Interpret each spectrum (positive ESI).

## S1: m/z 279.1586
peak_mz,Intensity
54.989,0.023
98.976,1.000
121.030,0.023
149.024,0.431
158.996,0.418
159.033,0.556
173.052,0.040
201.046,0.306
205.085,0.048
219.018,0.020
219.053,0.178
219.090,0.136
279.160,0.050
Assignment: Likely calcium adduct ion: CaC10H27N2O4+. RT = 2.6 min

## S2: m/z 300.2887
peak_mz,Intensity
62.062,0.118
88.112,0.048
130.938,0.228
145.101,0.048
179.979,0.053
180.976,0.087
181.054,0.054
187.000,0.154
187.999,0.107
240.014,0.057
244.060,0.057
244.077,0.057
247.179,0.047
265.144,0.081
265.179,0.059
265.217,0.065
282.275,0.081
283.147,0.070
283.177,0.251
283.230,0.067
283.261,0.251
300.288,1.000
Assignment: The ion is C18H38NO2+. RT = 2.4 min

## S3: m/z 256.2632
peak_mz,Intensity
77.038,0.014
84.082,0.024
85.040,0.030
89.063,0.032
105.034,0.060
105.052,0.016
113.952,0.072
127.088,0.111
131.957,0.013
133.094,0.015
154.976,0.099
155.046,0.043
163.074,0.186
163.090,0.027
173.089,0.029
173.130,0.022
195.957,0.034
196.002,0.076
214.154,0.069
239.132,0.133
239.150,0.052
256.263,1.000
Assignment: No confident formula. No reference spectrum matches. RT = 2.6 min

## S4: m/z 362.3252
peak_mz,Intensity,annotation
57.073,0.040,
71.088,0.035,
81.071,0.022,
85.102,0.026,
95.086,0.038,
109.101,0.026,
123.117,0.022,
253.252,0.237,C17H33O+
271.263,0.064,C17H35O2+
327.289,1.000,C20H39O3+
345.300,0.509,C20H41O4+
362.326,0.120,C20H44NO4+ (precursor)
Assignment: Likely the lipid MG 17:0 (C20H40O4, [M+NH4]+). RT = 3.2 min

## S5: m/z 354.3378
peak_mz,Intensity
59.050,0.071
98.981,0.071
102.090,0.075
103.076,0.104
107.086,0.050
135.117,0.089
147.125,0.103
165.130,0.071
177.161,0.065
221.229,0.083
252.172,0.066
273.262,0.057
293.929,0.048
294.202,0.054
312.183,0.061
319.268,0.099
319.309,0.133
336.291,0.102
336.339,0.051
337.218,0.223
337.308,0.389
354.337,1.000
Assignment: Low-mass fragments fit 135.117 C10H15+, 107.086 C8H11+, 103.076 C5H11O2+, 59.050 C3H7O+. No confident formula. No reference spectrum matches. RT = 2.5 min

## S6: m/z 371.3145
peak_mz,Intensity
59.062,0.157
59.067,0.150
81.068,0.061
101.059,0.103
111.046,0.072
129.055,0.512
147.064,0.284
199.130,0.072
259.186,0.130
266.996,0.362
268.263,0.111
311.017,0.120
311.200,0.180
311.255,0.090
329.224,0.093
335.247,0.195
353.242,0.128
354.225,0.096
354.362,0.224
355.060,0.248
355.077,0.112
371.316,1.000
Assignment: Best ion formula, uncertain: C22H43O4+. RT = 2.5 min

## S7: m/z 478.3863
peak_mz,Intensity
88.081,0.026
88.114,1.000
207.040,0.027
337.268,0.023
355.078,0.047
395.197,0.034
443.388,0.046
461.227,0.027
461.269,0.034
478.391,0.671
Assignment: The ion is C29H52NO4+. A better scan would help confirm this. RT = 2.8 min

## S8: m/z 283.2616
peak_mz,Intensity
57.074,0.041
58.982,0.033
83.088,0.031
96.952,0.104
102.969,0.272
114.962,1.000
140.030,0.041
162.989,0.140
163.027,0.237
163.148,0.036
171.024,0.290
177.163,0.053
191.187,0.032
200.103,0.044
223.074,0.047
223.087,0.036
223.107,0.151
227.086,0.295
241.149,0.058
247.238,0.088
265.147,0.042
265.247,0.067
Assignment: Best ion formula, uncertain: C18H35O2+. Some main peaks are unassigned, so the spectrum may be mixed. RT = 3.1 min

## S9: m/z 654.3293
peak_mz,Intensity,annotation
337.023,0.031,
393.085,0.037,
469.117,0.024,
525.178,0.121,C25H35O8P2+
581.240,0.393,C29H43O8P2+
637.302,1.000,C33H51O8P2+
654.329,0.190,C33H54NO8P2+ (precursor)
Assignment: Tentatively CC(C)(C)c1ccc(OP2(=O)OCC3(CO2)COP(=O)(Oc2ccc(C(C)(C)C)cc2C(C)(C)C)OC3)c(C(C)(C)C)c1 (C33H50O8P2, [M+NH4]+). RT = 2.7 min.
Candidates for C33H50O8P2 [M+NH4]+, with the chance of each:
CC(C)(C)c1ccc(OP2(=O)OCC3(CO2)COP(=O)(Oc2ccc(C(C)(C)C)cc2C(C)(C)C)OC3)c(C(C)(C)C)c1: 63%
not listed: 37%

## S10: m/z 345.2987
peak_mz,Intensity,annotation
57.072,0.054,
71.087,0.034,
81.071,0.022,
83.087,0.021,
85.102,0.031,
95.086,0.052,C7H11+
98.985,0.021,
109.101,0.023,
181.014,0.027,
235.241,0.020,
253.252,0.242,C17H33O+
271.264,0.057,C17H35O2+
327.289,1.000,C20H39O3+
328.013,0.030,
328.082,0.153,
345.301,0.293,C20H41O4+ (precursor)
Assignment: A weak lead: MG 17:0, C20H40O4, [M+H]+. RT = 3.2 min

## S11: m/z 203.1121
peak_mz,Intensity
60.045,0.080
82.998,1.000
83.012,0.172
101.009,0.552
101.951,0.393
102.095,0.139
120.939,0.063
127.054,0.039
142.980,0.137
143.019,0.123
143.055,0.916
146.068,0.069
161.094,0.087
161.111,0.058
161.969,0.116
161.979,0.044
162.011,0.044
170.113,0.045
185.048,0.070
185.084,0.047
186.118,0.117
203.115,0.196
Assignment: Low-mass fragments fit 60.045 C2H6NO+. No confident formula. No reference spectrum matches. RT = 2.4 min

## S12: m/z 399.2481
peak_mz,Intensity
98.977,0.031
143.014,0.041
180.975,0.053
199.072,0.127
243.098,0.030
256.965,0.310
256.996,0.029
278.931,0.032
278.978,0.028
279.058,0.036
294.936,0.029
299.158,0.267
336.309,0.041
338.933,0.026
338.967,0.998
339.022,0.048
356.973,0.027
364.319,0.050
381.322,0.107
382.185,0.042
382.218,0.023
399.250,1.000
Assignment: Best ion formula, uncertain: C18H40O7P+. A better scan would help confirm this. Some main peaks are unassigned, so the spectrum may be mixed. RT = 3.1 min

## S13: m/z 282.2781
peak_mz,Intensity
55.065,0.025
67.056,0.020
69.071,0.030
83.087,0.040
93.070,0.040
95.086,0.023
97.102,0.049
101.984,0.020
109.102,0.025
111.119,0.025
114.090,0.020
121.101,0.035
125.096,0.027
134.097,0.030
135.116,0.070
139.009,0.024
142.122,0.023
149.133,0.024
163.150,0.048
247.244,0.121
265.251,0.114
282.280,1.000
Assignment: The ion is C18H36NO+. RT = 2.6 min

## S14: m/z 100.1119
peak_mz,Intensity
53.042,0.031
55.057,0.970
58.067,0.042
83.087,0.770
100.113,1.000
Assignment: The ion is C6H14N+. RT = 3.0 min

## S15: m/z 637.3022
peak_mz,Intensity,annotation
337.022,0.055,C11H15O8P2+
393.085,0.054,C15H23O8P2+
469.115,0.036,C21H27O8P2+
525.178,0.173,C25H35O8P2+
581.240,0.568,C29H43O8P2+
637.302,1.000,C33H51O8P2+ (precursor)
Assignment: Best ion formula, uncertain: C33H51O8P2+. This ion alone may not settle the call. RT = 2.7 min

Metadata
Organism: Homo sapiens
Material: plasma
Project: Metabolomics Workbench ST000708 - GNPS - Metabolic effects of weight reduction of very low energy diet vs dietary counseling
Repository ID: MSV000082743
